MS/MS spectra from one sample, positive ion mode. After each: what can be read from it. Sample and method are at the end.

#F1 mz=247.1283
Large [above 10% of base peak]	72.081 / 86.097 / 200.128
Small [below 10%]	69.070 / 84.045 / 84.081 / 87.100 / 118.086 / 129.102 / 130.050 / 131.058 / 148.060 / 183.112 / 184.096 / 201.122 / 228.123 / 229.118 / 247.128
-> Ion C10H19N2O5+, likely [M+H]+ of C10H18N2O5; structure open. Class: Carboxylic acids and derivatives. Estimated probability 0.97. Retention 0.4 min.
Chance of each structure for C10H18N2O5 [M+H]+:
Ile-Asp, CCC(C)C(N)C(=O)NC(CC(=O)O)C(=O)O: 13%
Leu-Asp, CC(C)CC(N)C(=O)NC(CC(=O)O)C(=O)O: 11%
Asp-Ile, CCC(C)C(NC(=O)C(N)CC(=O)O)C(=O)O: 7%
none of these: 69%
Assigned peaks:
72.081: C4H10N+
84.045: C4H6NO+
86.097: C5H12N+
118.086: C5H12NO2+
129.102: C6H13N2O+
148.060: C5H10NO4+
183.112: C9H15N2O2+
229.118: C10H17N2O4+
247.128: C10H19N2O5+ precursor

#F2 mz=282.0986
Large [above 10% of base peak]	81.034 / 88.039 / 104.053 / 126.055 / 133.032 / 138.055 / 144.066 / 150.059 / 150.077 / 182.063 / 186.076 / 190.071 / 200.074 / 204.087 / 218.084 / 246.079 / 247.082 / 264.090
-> Tentative composition C13H16NO6+. A better scan would help confirm this. Retention 0.4 min.

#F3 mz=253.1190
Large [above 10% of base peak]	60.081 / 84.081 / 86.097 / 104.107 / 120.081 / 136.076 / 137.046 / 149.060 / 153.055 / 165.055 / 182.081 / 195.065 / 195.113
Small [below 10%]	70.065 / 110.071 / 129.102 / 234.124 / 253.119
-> Ion C12H17N2O4+, likely [M+H]+ of C12H16N2O4; structure open. Estimated probability 0.96. Retention 0.5 min.
Chance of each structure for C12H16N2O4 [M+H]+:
CC(N)C(=O)NC(Cc1ccc(O)cc1)C(=O)O: 47%
CNCC(=O)NC(Cc1ccc(O)cc1)C(=O)O: 14%
none of these: 39%
Assigned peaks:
60.081: C3H10N+
70.065: C4H8N+
84.081: C5H10N+
86.097: C5H12N+
120.081: C8H10N+
129.102: C6H13N2O+
136.076: C8H10NO+
149.060: C9H9O2+
153.055: C8H9O3+
165.055: C9H9O3+
182.081: C9H12NO3+
195.065: C10H11O4+
195.113: C10H15N2O2+
253.119: C12H17N2O4+ precursor

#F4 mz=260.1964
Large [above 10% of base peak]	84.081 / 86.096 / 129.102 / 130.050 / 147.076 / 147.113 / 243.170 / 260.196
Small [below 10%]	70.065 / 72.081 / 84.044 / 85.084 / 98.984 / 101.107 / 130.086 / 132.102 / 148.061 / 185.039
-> Likely H-Lys-Leu-OH, CC(C)CC(NC(=O)C(N)CCCCN)C(=O)O or a close isomer (C12H25N3O3, [M+H]+). Class: Carboxylic acids and derivatives. Estimated probability 0.74. Retention 0.3 min.
Chance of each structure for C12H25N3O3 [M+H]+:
Lysyl-Isoleucine, CCC(C)C(NC(=O)C(N)CCCCN)C(=O)O: 9%
isoleucyl-lysine, CCC(C)C(N)C(=O)NC(CCCCN)C(=O)O: 5%
H-Lys-Leu-OH, CC(C)CC(NC(=O)C(N)CCCCN)C(=O)O: 5%
6-amino-2-(2-aminohexanoylamino)hexanoic acid, CCCCC(N)C(=O)NC(CCCCN)C(=O)O: 3%
none of these: 78%
Assigned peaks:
84.081: C5H10N+
86.096: C5H12N+
101.107: C5H13N2+
129.102: C6H13N2O+
130.050: C5H8NO3+
130.086: C6H12NO2+
147.076: C5H11N2O3+
147.113: C6H15N2O2+
243.170: C12H23N2O3+
260.196: C12H26N3O3+ precursor

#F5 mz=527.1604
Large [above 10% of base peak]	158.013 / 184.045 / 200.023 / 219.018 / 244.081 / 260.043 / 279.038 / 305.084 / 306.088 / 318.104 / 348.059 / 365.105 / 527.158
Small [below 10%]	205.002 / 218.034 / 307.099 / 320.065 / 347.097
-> Ion C18H32NaO16+, likely [M+Na]+ of C18H32O16; structure open. A better scan would help confirm this. Estimated probability 0.93. Retention 0.3 min.
Chance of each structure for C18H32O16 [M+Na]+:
OCC(O)C1OC(OCC2OC(O)C(OC3OC(CO)C(O)C(O)C3O)C(O)C2O)C(O)C1O: 6%
OCC1OC(OCC2OC(O)C(O)C(OC3OC(CO)C(O)C(O)C3O)C2O)C(O)C(O)C1O: 4%
OCC1OC(OCC2OC(O)C(OC3OC(CO)C(O)C(O)C3O)C(O)C2O)C(O)C(O)C1O: 3%
none of these: 87%
Assigned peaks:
305.084: C10H18NaO9+
307.099: C10H20NaO9+
347.097: C12H20NaO10+
365.105: C12H22NaO11+
527.158: C18H32NaO16+ precursor

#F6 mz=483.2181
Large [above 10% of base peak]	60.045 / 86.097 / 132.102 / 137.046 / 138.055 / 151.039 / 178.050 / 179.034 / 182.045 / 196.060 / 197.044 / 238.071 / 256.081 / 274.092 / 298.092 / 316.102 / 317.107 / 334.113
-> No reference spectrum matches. No confident formula. By mass alone: 86.097 C5H12N+, 60.045 C2H6NO+. Retention 0.4 min.

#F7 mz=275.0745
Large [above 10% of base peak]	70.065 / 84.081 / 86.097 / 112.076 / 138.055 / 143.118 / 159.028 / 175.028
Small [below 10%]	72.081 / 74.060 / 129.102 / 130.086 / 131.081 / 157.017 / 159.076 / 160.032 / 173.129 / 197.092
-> Likely Deoxyinosine, O=c1[nH]cnc2c1ncn2C1CC(O)C(CO)O1 (C10H12N4O4, [M+Na]+). Class: Purine nucleosides. Estimated probability 0.72. Retention 0.5 min.
Chance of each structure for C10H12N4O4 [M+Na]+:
Deoxyinosine, O=c1[nH]cnc2c1ncn2C1CC(O)C(CO)O1: 72%
none of these: 28%
Assigned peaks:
70.065: C4H8N+
72.081: C4H10N+
74.060: C3H8NO+
84.081: C5H10N+
112.076: C6H10NO+
138.055: C7H8NO2+
159.028: C5H4N4NaO+
159.076: C6H11N2O3+

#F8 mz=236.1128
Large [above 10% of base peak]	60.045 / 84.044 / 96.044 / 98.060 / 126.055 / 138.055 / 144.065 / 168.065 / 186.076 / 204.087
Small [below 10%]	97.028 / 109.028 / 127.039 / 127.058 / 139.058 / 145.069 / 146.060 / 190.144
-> Likely Methyl 2-acetamido-2-deoxy-glucopyranoside, COC1OC(CO)C(O)C(O)C1NC(C)=O or a close isomer (C9H17NO6, [M+H]+). Class: Organooxygen compounds. Estimated probability 0.84. Retention 0.4 min.
Chance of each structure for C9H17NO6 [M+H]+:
Methyl 2-acetamido-2-deoxy-glucopyranoside, COC1OC(CO)C(O)C(O)C1NC(C)=O: 30%
COC1OC(CO)C(O)C(NC(C)=O)C1O: 4%
COC1OC(C(O)CO)C(O)C1NC(C)=O: 3%
none of these: 63%
Assigned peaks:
60.045: C2H6NO+
84.044: C4H6NO+
96.044: C5H6NO+
97.028: C5H5O2+
98.060: C5H8NO+
126.055: C6H8NO2+
127.039: C6H7O3+
138.055: C7H8NO2+
144.065: C6H10NO3+
146.060: C9H8NO+
168.065: C8H10NO3+
186.076: C8H12NO4+
204.087: C8H14NO5+

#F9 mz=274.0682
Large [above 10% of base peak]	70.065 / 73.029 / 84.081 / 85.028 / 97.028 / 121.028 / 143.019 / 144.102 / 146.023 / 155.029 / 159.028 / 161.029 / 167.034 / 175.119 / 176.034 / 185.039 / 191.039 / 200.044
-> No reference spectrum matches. Ranked ion formulas (unconfirmed): C12H11F3NO3+ (score 0.31, explains 83%). By mass alone: 85.028 C4H5O2+, 84.081 C5H10N+, 73.029 C3H5O2+, 70.065 C4H8N+. Retention 0.3 min.

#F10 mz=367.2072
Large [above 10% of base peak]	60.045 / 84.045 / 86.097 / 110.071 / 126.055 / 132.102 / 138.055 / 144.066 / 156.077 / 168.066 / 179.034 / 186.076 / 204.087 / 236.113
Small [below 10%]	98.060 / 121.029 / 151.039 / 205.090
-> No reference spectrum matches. Ranked ion formulas (unconfirmed): C15H31N2O8+ (score 0.21, explains 86%). By mass alone: 144.066 C6H10NO3+, 86.097 C5H12N+, 84.045 C4H6NO+, 60.045 C2H6NO+. Retention 0.4 min.

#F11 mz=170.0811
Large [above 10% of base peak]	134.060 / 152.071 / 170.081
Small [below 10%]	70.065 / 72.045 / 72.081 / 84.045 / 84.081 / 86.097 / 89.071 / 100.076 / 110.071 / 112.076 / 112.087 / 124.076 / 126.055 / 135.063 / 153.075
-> [M+H]+ of C8H11NO3; best candidate, uncertain: pyridoxine, Cc1ncc(CO)c(CO)c1O. Estimated probability 0.69. Retention 0.4 min.
Chance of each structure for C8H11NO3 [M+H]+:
pyridoxine, Cc1ncc(CO)c(CO)c1O: 69%
none of these: 31%
Assigned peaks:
70.065: C4H8N+
72.045: C3H6NO+
72.081: C4H10N+
134.060: C8H8NO+
152.071: C8H10NO2+
170.081: C8H12NO3+ precursor

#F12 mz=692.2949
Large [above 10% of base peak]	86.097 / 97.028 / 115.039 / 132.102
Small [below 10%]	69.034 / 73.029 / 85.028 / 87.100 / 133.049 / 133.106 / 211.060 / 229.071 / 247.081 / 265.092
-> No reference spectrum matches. Ranked ion formulas (unconfirmed): C27H50NO19+ (score 0.12, explains 91%). By mass alone: 115.039 C5H7O3+, 86.097 C5H12N+. Retention 0.4 min.

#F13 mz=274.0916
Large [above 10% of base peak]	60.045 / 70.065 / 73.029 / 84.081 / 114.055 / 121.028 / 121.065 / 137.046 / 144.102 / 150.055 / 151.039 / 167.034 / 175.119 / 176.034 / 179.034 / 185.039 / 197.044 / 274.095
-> [M+H-2H2O]+ of C11H19NO9; best candidate, uncertain: N-acetylneuraminate, CC(=O)NC1C(O)CC(O)(C(=O)O)OC1C(O)C(O)CO. Estimated probability 0.66. Retention 0.3 min.
Chance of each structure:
N-acetylneuraminate, CC(=O)NC1C(O)CC(O)(C(=O)O)OC1C(O)C(O)CO as [M+H-2H2O]+: 66%
5-N-Acetyl-2-deoxy-2,3-didehydro-neuraminic acid, CC(=O)NC1C(O)C=C(C(=O)O)OC1C(O)C(O)CO as [M+H-H2O]+: 20%
Aceneuramic acid, CC(=O)NC(C(O)CC(=O)C(=O)O)C(O)C(O)C(O)CO as [M+H-2H2O]+: 4%
none of these: 10%
Assigned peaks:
60.045: C2H6NO+
70.065: C4H8N+
73.029: C3H5O2+
84.081: C5H10N+
114.055: C5H8NO2+
121.028: C7H5O2+
121.065: C8H9O+
144.102: C7H14NO2+
150.055: C8H8NO2+
151.039: C8H7O3+
167.034: C8H7O4+
176.034: C9H6NO3+
179.034: C9H7O4+
197.044: C9H9O5+
274.095: C11H16NO7+ precursor

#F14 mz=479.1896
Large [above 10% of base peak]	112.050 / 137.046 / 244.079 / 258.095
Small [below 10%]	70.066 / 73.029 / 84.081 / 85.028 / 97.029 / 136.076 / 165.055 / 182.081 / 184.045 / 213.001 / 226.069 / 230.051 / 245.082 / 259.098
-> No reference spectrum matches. No confident formula. By mass alone: 136.076 C8H10NO+, 85.028 C4H5O2+, 84.081 C5H10N+, 73.029 C3H5O2+. Retention 0.3 min.

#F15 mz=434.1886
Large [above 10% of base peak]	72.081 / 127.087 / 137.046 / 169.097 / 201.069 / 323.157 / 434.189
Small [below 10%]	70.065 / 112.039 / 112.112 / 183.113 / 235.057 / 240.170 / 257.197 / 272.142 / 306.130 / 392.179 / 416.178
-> Ion C17H32N5O4S2+, likely [M+H]+ of C17H31N5O4S2; structure open. Class: Carboxylic acids and derivatives. Estimated probability 0.87. Retention 0.4 min.
Assigned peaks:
70.065: C4H8N+
72.081: C4H10N+
112.039: C5H6NO2+
112.112: C7H14N+
127.087: C6H11N2O+
169.097: C8H13N2O2+
183.113: C9H15N2O2+
240.170: C12H22N3O2+
257.197: C12H25N4O2+
272.142: C12H22N3O2S+
306.130: C12H24N3O2S2+
323.157: C12H27N4O2S2+
392.179: C15H30N5O3S2+
416.178: C17H30N5O3S2+
434.189: C17H32N5O4S2+ precursor

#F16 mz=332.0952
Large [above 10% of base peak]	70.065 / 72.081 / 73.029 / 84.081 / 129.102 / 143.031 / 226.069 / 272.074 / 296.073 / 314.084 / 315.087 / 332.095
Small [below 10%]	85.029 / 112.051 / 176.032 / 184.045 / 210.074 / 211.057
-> [M+Na]+ of C11H19NO9; a weak lead is CC(=O)NC1CC(O)(C(=O)O)OC(C(O)C(O)CO)C1O or something close to it. Estimated probability 0.51. Retention 0.3 min.
Chance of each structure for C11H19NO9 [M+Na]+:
N-acetylneuraminate, CC(=O)NC1C(O)CC(O)(C(=O)O)OC1C(O)C(O)CO: 28%
CC(=O)NC(O)(CC(=O)C(=O)O)CC(O)C(O)C(O)CO: 8%
CC(=O)N(O)C1C(O)CC(O)(C(=O)O)OC1CC(O)CO: 7%
CC(=O)NC1CC(O)(C(=O)O)OC(C(O)C(O)CO)C1O: 7%
none of these: 50%
Assigned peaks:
70.065: C4H8N+
72.081: C4H10N+
73.029: C3H5O2+
84.081: C5H10N+
85.029: C4H5O2+
143.031: C4H8NaO4+
184.045: C4H10NO7+
210.074: C8H13NNaO4+
211.057: C8H12NaO5+
226.069: C8H13NNaO5+
272.074: C9H15NNaO7+
314.084: C11H17NNaO8+
332.095: C11H19NNaO9+ precursor

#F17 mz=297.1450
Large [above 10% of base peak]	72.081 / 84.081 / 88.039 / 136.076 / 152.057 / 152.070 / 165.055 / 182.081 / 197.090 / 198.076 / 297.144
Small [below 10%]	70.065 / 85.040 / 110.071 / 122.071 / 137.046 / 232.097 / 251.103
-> Ion C14H21N2O5+, likely [M+H]+ of C14H20N2O5; structure open. Class: Carboxylic acids and derivatives. Estimated probability 0.76. Retention 0.5 min.
Chance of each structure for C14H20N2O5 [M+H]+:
CC(C)C(N)C(=O)NC(Cc1ccc(O)c(O)c1)C(=O)O: 39%
CCCC(N)C(=O)NC(Cc1ccc(O)c(O)c1)C(=O)O: 9%
none of these: 52%
Assigned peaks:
70.065: C4H8N+
72.081: C4H10N+
84.081: C5H10N+
85.040: C3H5N2O+
88.039: C3H6NO2+
136.076: C8H10NO+
152.057: C7H8N2O2+•
152.070: C8H10NO2+
165.055: C9H9O3+
182.081: C9H12NO3+
198.076: C9H12NO4+
232.097: C13H14NO3+
251.103: C12H15N2O4+
297.144: C14H21N2O5+ precursor

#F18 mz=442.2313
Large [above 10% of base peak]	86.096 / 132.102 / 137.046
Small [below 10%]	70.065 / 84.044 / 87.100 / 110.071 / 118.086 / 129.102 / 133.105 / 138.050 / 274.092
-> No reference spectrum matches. No confident formula. By mass alone: 86.096 C5H12N+, 70.065 C4H8N+. Retention 0.4 min.

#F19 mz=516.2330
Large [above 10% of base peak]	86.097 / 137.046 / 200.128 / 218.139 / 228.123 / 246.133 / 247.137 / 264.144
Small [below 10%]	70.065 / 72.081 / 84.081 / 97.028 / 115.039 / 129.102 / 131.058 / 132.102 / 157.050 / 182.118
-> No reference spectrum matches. No confident formula. By mass alone: 86.097 C5H12N+, 84.081 C5H10N+, 70.065 C4H8N+. Retention 0.4 min.

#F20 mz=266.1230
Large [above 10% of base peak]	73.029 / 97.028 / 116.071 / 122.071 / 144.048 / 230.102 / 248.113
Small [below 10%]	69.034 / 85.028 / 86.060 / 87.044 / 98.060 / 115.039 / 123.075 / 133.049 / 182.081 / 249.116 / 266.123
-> Composition C10H20NO7+; not identified further. Retention 0.3 min.

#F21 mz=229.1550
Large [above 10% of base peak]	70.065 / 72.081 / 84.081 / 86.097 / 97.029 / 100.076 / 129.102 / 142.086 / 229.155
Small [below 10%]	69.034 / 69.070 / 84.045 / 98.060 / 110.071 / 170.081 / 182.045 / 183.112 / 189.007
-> Ion C11H21N2O3+, likely [M+H]+ of C11H20N2O3; structure open. Class: Carboxylic acids and derivatives. A better scan would help confirm this. Estimated probability 0.85. Retention 0.5 min.
Assigned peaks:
69.034: C4H5O+
69.070: C5H9+
70.065: C4H8N+
72.081: C4H10N+
84.045: C4H6NO+
84.081: C5H10N+
86.097: C5H12N+
97.029: C5H5O2+
98.060: C5H8NO+
100.076: C5H10NO+
129.102: C6H13N2O+
142.086: C7H12NO2+
170.081: C8H12NO3+
183.112: C9H15N2O2+
229.155: C11H21N2O3+ precursor

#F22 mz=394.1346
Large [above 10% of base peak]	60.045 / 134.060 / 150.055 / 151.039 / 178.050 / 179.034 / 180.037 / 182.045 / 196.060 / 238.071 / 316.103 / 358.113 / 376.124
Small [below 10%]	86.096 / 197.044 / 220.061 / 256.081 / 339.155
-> [M+H]+ of C15H23NO11; a weak lead is CC(=O)NC1C(O)CC(O)(C(=O)O)OC1C(OC(C)=O)C(O)COC(C)=O or something close to it. Estimated probability 0.51. Retention 0.4 min.
Chance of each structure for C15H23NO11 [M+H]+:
CC(=O)NC1C(O)CC(O)(C(=O)O)OC1C(OC(C)=O)C(O)COC(C)=O: 37%
CC(=O)NC1C(O)CC(O)(C(=O)O)OC1C(O)C(COC(C)=O)OC(C)=O: 14%
CC(=O)NC(C(O)CC(=O)C(=O)O)C(O)C(OC(C)=O)C(O)COC(C)=O: 6%
CC(=O)NC(C(O)CC(=O)C(=O)O)C(O)C(O)C(COC(C)=O)OC(C)=O: 4%
none of these: 39%
Assigned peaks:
60.045: C2H6NO+
86.096: C5H12N+
134.060: C8H8NO+
150.055: C8H8NO2+
151.039: C8H7O3+
178.050: C9H8NO3+
179.034: C9H7O4+
182.045: C8H8NO4+
196.060: C9H10NO4+
197.044: C9H9O5+
256.081: C11H14NO6+
316.103: C13H18NO8+
358.113: C15H20NO9+
376.124: C15H22NO10+

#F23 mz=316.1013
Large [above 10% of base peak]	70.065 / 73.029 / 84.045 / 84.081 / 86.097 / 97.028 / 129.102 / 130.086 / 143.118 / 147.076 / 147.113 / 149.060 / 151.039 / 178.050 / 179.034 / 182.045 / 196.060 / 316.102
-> Tentative composition C11H19NNaO8+. Another ion of the same compound would help confirm this. Estimated probability 0.65. Retention 0.3 min.
Assigned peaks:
70.065: C4H8N+
73.029: C3H5O2+
84.045: C4H6NO+
84.081: C5H10N+
86.097: C5H12N+
97.028: C5H5O2+
130.086: C6H12NO2+
149.060: C9H9O2+
151.039: C8H7O3+
178.050: C9H8NO3+
179.034: C9H7O4+
182.045: C8H8NO4+
196.060: C9H10NO4+
316.102: C11H19NNaO8+ precursor

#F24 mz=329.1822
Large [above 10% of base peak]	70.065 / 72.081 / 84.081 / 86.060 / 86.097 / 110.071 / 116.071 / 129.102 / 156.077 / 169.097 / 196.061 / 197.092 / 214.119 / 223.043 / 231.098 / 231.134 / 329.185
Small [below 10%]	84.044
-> [M+H]+ of C14H24N4O5; a weak lead is Val-Asn-Pro, CC(C)C(N)C(=O)NC(CC(N)=O)C(=O)N1CCCC1C(=O)O or something close to it. Estimated probability 0.63. Retention 0.5 min.
Chance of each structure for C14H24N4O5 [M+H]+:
Val-Asn-Pro, CC(C)C(N)C(=O)NC(CC(N)=O)C(=O)N1CCCC1C(=O)O: 63%
none of these: 37%
Assigned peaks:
70.065: C4H8N+
72.081: C4H10N+
84.044: C4H6NO+
84.081: C5H10N+
86.060: C4H8NO+
86.097: C5H12N+
110.071: C5H8N3+
116.071: C5H10NO2+
129.102: C6H13N2O+
156.077: C6H10N3O2+
169.097: C8H13N2O2+
196.061: C9H10NO4+
197.092: C9H13N2O3+
214.119: C9H16N3O3+
231.098: C9H15N2O5+
231.134: C10H19N2O4+
329.185: C14H25N4O5+ precursor

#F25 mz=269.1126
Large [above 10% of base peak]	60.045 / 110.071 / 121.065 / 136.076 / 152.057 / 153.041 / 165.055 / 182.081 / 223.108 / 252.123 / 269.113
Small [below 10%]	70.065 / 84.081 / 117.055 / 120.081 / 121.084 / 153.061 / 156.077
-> [M+H]+ of C12H16N2O5; a weak lead is Ser-Tyr, NC(CO)C(=O)NC(Cc1ccc(O)cc1)C(=O)O or something close to it. Class: Carboxylic acids and derivatives. Estimated probability 0.66. Retention 0.5 min.
Chance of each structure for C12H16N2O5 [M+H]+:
Ser-Tyr, NC(CO)C(=O)NC(Cc1ccc(O)cc1)C(=O)O: 66%
none of these: 34%
Assigned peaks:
60.045: C2H6NO+
70.065: C4H8N+
84.081: C5H10N+
117.055: C5H9O3+
120.081: C8H10N+
121.065: C8H9O+
136.076: C8H10NO+
153.041: C7H7NO3+•
165.055: C9H9O3+
182.081: C9H12NO3+
223.108: C11H15N2O3+
269.113: C12H17N2O5+ precursor

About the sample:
Source: Mus musculus
Instrument: Q Exactive
Preparation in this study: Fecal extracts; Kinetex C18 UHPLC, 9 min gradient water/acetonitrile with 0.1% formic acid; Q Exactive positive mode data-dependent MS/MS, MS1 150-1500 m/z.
Material: feces
Method: C18 UHPLC, Q Exactive, positive mode
Strain: C57BL/6N
Study: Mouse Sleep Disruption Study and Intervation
